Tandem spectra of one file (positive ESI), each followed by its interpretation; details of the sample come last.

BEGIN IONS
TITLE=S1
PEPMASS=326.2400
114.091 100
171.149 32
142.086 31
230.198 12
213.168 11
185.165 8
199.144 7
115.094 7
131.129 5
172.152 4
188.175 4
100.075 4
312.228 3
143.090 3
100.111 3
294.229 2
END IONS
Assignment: By mass alone: 131.129 C5H15N4+. Ranked ion formulas (unconfirmed): C17H32N3O3+, score 0.16. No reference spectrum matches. Eluted at 4.9 min.

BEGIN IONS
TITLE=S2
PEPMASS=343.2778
343.282 100 precursor
114.092 68 C6H12NO+
142.087 34 C7H12NO2+
213.168 31 C10H21N4O+
185.164 31 C10H21N2O+
131.127 24 C5H15N4+
230.197 23 C10H24N5O+
134.956 22
100.112 21 C6H14N+
326.251 17 C16H32N5O2+
130.065 17 C9H8N+
177.055 16
133.032 16
326.175 15
115.093 15
118.067 15
154.086 14 C8H12NO2+
134.026 14
97.074 14 C5H9N2+
168.990 13
107.050 13 C7H7O+
159.086 13 C5H11N4O2+
327.256 13
120.079 13 C8H10N+
188.072 13 C11H10NO2+
188.175 13 C9H22N3O+
183.153 12
171.149 12 C9H19N2O+
173.050 12
129.070 11 C10H9+
157.063 11 C11H9O+
284.134 11
341.148 11
268.102 10
127.085 10 C6H11N2O+
146.059 10 C9H8NO+
END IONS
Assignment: Best ion formula, uncertain: C16H35N6O2+. A better scan would help confirm this. (p = 0.77). Eluted at 4.9 min.

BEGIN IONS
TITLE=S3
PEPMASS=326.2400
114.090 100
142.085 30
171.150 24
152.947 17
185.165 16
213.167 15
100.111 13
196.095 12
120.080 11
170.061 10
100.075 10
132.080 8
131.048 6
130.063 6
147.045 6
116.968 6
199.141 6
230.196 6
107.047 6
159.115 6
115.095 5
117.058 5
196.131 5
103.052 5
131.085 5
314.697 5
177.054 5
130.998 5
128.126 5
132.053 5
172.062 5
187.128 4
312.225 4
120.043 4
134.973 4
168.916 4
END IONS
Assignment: By mass alone: 100.111 C6H14N+. Ranked ion formulas (unconfirmed): C17H32N3O3+, score 0.17. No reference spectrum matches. Eluted at 5.0 min.

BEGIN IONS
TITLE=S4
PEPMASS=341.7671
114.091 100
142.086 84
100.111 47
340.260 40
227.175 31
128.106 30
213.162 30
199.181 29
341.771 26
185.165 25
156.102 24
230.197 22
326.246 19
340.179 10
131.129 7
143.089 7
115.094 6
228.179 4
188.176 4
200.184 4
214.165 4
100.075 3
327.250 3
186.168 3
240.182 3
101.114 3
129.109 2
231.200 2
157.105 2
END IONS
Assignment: By mass alone: 131.129 C5H15N4+, 100.111 C6H14N+. No formula scored well. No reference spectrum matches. Eluted at 5.2 min.

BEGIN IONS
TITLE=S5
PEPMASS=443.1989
232.133 100 C14H18NO2+
250.144 83 C14H20NO3+
215.107 73 C14H15O2+
268.154 51 C14H22NO4+ (piece *NC(CC(C)C)C(O)Cc1cccc(O)c1C(=O)O)
443.202 40 precursor
159.044 35 C10H7O2+
233.118 27
425.192 24 C20H29N2O8+
407.181 19 C20H27N2O7+
149.059 18 C9H9O2+
233.135 17
176.070 16 C10H10NO2+
133.064 14 C9H9O+
176.056 14
251.147 10
158.045 10 C6H8NO4+
216.110 10
390.155 10 C20H24NO7+
408.167 10 C20H26NO8+
197.096 9 C14H13O+
140.034 8 C6H6NO3+
274.071 8
190.087 7 C11H12NO2+
269.158 7
211.144 7 C11H19N2O2+
162.055 6 C9H8NO2+
175.073 6 C11H11O2+
177.056 6
426.192 5
175.040 5
372.144 5 C20H22NO6+
234.122 5
187.112 4 C13H15O+
116.033 4 C4H6NO3+
151.039 4 C8H7O3+ (piece *Cc1cccc(O)c1C(=O)O)
107.048 4 C7H7O+
END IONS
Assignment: [M+H]+ of C20H30N2O9, probably Amicoumacin B, CC(C)CC(NC(=O)C(O)C(O)C(N)CC(=O)O)C(O)Cc1cccc(O)c1C(=O)O. (p = 0.74). Eluted at 5.2 min.
Ranked candidates for C20H30N2O9 [M+H]+: Amicoumacin B, CC(C)CC(NC(=O)C(O)C(O)C(N)CC(=O)O)C(O)Cc1cccc(O)c1C(=O)O: 74%; none of these: 26%

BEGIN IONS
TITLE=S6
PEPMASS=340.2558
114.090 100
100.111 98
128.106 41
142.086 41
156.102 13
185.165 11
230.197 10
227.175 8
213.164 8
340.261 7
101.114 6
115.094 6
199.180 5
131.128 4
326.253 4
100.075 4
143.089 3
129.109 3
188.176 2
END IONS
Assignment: By mass alone: 100.111 C6H14N+. Ranked ion formulas (unconfirmed): C18H34N3O3+, score 0.25. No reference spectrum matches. Eluted at 5.2 min.

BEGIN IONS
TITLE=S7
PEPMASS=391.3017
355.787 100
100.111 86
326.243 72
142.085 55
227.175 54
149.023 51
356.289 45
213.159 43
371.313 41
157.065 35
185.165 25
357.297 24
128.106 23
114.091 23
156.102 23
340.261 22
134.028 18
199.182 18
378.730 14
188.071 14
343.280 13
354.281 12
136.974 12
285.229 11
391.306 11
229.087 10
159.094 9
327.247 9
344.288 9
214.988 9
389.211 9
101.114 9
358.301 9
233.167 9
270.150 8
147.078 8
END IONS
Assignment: By mass alone: 100.111 C6H14N+. No formula scored well. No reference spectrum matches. Eluted at 5.7 min.

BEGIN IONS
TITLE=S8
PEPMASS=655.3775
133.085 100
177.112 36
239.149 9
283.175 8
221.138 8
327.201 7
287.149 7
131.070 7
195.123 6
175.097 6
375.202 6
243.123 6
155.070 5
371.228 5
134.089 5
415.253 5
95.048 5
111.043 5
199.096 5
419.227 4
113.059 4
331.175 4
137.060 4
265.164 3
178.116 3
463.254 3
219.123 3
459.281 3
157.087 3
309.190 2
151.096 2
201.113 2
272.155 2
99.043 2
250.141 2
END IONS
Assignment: Ranked ion formulas (unconfirmed): C38H55O9+, score 0.30. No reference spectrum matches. Eluted at 5.9 min.

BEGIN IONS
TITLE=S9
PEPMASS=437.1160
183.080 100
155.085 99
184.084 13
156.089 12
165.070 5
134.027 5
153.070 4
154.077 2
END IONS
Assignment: Ranked ion formulas (unconfirmed): C20H25N2O5S2+, score 0.10. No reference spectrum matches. Eluted at 6.8 min.

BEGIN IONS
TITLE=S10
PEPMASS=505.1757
205.043 100 C10H9N2OS+
251.049 98
133.085 42
102.066 40
488.152 37 C28H26NO5S+
124.080 25
243.048 20 C14H11O2S+
178.033 16 C9H8NOS+
146.060 13 C9H8NO+
216.012 13 C11H6NO2S+
146.093 12
206.047 11
177.112 11
505.178 10 precursor
207.059 10 C10H11N2OS+
489.154 9
252.052 9
235.031 7
190.031 7 C10H8NOS+
204.066 7
234.022 6 C11H8NO3S+
285.093 6 C17H17O2S+
221.092 6
217.019 6
174.078 6
172.063 6
239.108 5
168.107 5
166.090 5 C6H16NO2S+
144.077 4
253.048 4 C15H9O4+
283.077 4
254.083 4
428.133 4
386.085 4
105.032 4
END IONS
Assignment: C28H29N2O5S+; most likely C28H28N2O5S as [M+H]+. No structure assigned. A better scan would help confirm this. (p = 0.78). Eluted at 7.7 min.

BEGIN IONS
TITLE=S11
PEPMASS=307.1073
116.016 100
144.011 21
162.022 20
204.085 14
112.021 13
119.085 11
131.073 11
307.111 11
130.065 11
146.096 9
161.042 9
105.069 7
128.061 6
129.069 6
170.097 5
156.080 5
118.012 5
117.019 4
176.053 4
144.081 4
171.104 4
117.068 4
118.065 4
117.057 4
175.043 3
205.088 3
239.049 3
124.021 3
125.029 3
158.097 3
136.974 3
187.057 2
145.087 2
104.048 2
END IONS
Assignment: Ranked ion formulas (unconfirmed): C15H19N2O3S+, score 0.10. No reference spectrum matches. Eluted at 7.7 min.

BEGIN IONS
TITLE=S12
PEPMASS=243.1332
240.102 100
117.069 68 C9H9+
115.053 43 C9H7+
97.027 26 C5H5O2+
241.105 25
225.078 19
243.136 16 precursor
152.061 16
153.069 16 C12H9+
239.093 13
129.069 11 C10H9+
128.062 11
194.098 11
113.058 10 C6H9O2+
165.071 9 C13H9+
111.043 9 C6H7O2+
157.065 8 C11H9O+
139.076 7 C8H11O2+
154.072 7
118.073 7
120.079 6
155.083 6 C12H11+
199.111 6 C14H15O+
167.085 6 C13H11+
131.047 5 C9H7O+
193.088 5
99.045 5 C5H7O2+
166.076 5
141.070 5 C11H9+
226.083 5
98.060 5
196.078 4
197.083 4
131.085 4
181.064 4
222.092 4
END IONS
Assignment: Best ion formula, uncertain: C16H19O2+. A better scan would help confirm this. (p = 0.83). Eluted at 7.8 min.

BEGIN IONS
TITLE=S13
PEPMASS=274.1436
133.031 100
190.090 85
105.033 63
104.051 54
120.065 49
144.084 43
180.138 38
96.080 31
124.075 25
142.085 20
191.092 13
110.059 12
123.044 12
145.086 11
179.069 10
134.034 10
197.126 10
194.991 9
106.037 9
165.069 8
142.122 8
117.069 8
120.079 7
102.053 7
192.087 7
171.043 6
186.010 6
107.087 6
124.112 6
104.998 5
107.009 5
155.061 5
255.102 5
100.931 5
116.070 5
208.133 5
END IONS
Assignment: Best ion formula, uncertain: C16H20NO3+. A better scan would help confirm this. Much of the strong signal is not assigned to this ion. Eluted at 7.9 min.

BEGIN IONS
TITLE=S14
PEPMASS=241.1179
212.083 100
165.070 58 C13H9+
107.048 57 C7H7O+
211.075 56 C14H11O2+
135.044 47 C8H7O2+
152.062 36
213.089 28
167.085 27 C13H11+
103.053 24 C8H7+
177.070 21 C14H9+
163.075 21 C10H11O2+
183.081 21 C13H11O+
195.080 20 C14H11O+
166.077 20
141.070 19 C11H9+
197.060 19 C13H9O2+
105.069 19 C8H9+
194.073 17
135.080 15 C9H11O+
128.061 12
137.059 12 C8H9O2+
115.054 11 C9H7+
134.035 11
129.069 11 C10H9+
121.028 8 C7H5O2+
225.090 8 C15H13O2+
123.043 7 C7H7O2+
193.066 7 C14H9O+
105.033 7 C7H5O+
143.085 7 C11H11+
110.035 7
149.058 6 C9H9O2+
153.067 6
176.062 6
117.069 6 C9H9+
155.060 6
END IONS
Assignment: Best ion formula, uncertain: C16H17O2+. Possibly formed in the source. (p = 0.63). Eluted at 8.1 min.

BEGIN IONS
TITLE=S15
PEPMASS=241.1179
212.083 100
211.075 57 C14H11O2+
107.048 53 C7H7O+
135.043 51 C8H7O2+
165.070 50 C13H9+
213.089 33 C14H13O2+
152.062 28
167.086 27 C13H11+
163.075 23 C10H11O2+
103.053 20 C8H7+
183.080 19 C13H11O+
195.080 19 C14H11O+
194.073 19
197.059 18 C13H9O2+
177.070 17 C14H9+
135.080 17 C9H11O+
105.069 16 C8H9+
166.076 16
141.069 15 C11H9+
241.122 13 precursor
115.054 12 C9H7+
128.061 11
123.043 10 C7H7O2+
137.059 10 C8H9O2+
134.036 9
176.062 8
129.069 8 C10H9+
117.069 7 C9H9+
153.067 7
121.028 6 C7H5O2+
149.059 6 C9H9O2+
105.033 6 C7H5O+
155.085 6 C12H11+
110.035 6
178.076 6
193.065 6 C14H9O+
END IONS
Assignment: Best ion formula, uncertain: C16H17O2+. Possibly formed in the source. (p = 0.63). Eluted at 8.1 min.

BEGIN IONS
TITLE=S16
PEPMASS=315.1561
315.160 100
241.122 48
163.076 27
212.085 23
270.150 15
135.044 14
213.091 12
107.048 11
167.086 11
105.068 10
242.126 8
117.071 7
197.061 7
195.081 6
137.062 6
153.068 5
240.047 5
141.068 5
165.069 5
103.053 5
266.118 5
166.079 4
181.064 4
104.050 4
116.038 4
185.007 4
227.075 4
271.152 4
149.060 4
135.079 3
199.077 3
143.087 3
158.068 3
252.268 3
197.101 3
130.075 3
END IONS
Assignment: Likely calcium adduct ion: CaC13H27N2O4+. (p = 0.54). Eluted at 8.2 min.

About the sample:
Species: Photorhabdus or Xenorhabdus
Mass spectrometer: impact
Preparation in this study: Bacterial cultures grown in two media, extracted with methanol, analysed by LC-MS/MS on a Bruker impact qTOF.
Study design: A screen of 114 Photorhabdus and Xenorhabdus strains from Thailand, each extracted with methanol after growth in two different media. The aim is to profile the secondary metabolites of the strains.
Method: Bruker impact qTOF LC-MS/MS
Material: bacterial culture extract
Extract: methanol
Study: PhotoXeno Thai screen
